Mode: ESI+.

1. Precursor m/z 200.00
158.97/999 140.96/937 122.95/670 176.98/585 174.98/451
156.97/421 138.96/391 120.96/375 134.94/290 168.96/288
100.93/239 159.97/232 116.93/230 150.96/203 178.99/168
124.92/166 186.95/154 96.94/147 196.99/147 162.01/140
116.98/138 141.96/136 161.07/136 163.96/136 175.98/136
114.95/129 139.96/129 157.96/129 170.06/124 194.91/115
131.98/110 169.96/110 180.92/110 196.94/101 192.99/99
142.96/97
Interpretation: Likely inorganic or metal-containing ion. (p = 0.65). RT 2.8 min.

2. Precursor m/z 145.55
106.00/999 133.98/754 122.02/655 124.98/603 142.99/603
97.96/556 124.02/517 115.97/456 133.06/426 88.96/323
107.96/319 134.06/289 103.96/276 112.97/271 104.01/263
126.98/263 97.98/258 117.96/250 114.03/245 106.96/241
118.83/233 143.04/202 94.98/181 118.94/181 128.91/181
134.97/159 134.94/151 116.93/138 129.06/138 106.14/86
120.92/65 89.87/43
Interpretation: Likely inorganic or metal-containing ion. (p = 0.65). RT 3.0 min.

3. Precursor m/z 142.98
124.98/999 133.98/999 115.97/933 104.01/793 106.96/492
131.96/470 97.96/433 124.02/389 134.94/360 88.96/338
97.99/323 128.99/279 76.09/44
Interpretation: Likely inorganic or metal-containing ion. (p = 0.80). RT 3.0 min.

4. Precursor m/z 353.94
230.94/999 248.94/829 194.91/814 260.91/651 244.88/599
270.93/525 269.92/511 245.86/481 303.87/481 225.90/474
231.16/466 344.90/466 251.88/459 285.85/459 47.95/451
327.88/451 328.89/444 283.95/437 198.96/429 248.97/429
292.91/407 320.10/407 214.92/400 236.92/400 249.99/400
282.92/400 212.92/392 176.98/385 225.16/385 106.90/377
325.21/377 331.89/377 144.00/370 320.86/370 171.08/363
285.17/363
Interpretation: Likely inorganic or metal-containing ion. (p = 0.65). RT 3.1 min.

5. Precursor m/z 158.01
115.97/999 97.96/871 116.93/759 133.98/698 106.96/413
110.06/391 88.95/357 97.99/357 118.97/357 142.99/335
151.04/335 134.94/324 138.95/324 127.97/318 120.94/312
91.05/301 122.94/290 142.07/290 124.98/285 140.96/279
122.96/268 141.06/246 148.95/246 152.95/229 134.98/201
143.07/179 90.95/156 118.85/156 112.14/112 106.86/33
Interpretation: Likely inorganic or metal-containing ion. (p = 0.65). RT 3.1 min.

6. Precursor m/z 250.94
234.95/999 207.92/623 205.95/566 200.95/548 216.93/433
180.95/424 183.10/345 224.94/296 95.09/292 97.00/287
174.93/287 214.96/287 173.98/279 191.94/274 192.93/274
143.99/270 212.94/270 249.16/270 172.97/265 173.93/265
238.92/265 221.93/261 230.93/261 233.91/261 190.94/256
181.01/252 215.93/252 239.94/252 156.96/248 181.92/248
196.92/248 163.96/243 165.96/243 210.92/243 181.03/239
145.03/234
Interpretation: Likely inorganic or metal-containing ion. (p = 0.65). RT 3.1 min.

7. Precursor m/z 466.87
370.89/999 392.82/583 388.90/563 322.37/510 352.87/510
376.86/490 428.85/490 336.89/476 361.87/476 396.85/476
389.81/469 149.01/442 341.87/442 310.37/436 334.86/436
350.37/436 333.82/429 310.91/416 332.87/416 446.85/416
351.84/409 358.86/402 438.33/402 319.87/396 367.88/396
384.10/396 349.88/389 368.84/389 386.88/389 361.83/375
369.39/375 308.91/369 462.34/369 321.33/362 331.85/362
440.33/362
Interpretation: Likely inorganic or metal-containing ion. (p = 0.65). RT 3.2 min.

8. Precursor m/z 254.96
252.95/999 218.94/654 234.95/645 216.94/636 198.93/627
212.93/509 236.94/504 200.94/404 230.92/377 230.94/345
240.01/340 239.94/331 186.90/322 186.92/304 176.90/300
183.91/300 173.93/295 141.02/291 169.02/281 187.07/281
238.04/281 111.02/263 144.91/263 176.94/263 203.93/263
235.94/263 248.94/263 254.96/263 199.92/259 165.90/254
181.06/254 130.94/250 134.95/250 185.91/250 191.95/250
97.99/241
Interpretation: Likely inorganic or metal-containing ion. (p = 0.65). RT 3.2 min.

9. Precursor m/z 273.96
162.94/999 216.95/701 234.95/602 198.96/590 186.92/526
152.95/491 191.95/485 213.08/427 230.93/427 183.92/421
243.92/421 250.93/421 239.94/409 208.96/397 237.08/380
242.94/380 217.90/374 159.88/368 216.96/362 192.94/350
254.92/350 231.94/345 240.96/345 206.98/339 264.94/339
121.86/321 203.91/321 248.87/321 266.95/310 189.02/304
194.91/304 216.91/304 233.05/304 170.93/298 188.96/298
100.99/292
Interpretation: Likely inorganic or metal-containing ion. (p = 0.65). RT 3.2 min.

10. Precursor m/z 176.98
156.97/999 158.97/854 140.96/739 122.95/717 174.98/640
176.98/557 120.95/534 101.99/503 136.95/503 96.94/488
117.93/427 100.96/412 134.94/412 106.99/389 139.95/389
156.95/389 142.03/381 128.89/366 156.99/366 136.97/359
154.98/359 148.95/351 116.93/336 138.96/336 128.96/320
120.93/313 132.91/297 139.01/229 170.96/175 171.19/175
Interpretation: Likely inorganic or metal-containing ion. (p = 0.65). RT 3.2 min.

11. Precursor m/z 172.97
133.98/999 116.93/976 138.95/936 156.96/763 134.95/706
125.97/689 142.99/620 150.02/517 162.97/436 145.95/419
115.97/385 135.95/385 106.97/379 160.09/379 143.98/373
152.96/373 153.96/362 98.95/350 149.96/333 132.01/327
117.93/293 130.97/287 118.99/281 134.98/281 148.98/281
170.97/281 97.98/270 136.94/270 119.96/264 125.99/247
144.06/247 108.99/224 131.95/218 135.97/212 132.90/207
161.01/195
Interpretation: Likely inorganic or metal-containing ion. (p = 0.65). RT 3.3 min.

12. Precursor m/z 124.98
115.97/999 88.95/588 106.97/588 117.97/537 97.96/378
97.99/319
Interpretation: Likely inorganic or metal-containing ion. (p = 0.65). RT 3.4 min.

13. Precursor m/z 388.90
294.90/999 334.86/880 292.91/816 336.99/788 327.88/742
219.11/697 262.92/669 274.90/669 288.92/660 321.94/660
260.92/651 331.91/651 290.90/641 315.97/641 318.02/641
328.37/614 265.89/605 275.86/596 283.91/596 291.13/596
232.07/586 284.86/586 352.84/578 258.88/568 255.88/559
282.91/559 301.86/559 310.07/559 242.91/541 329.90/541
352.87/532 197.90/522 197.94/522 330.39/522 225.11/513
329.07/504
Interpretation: Likely inorganic or metal-containing ion. (p = 0.65). RT 3.4 min.

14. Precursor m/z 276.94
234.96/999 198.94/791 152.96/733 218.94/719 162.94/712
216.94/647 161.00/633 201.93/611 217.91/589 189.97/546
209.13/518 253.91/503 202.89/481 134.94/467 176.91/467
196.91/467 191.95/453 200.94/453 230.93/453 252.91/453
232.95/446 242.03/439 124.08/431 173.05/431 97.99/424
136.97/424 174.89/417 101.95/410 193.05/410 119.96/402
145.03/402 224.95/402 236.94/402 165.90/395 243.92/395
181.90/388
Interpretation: Likely inorganic or metal-containing ion. (p = 0.65). RT 3.4 min.

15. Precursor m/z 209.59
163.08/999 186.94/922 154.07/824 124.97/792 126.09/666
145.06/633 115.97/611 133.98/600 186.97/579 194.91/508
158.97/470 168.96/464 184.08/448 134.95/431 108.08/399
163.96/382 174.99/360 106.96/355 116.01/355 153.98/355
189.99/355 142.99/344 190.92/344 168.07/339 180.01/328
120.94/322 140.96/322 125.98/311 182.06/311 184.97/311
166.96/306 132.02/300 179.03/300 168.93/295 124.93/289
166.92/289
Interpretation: Likely inorganic or metal-containing ion. (p = 0.65). RT 4.0 min.

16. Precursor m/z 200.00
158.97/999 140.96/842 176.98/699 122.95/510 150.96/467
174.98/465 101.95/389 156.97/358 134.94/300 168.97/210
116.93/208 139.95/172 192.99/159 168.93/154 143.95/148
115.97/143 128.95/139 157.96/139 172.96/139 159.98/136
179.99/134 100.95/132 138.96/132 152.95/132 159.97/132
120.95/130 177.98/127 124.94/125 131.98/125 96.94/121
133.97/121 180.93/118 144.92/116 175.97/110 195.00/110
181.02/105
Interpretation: Likely inorganic or metal-containing ion. (p = 0.80). RT 4.4 min.
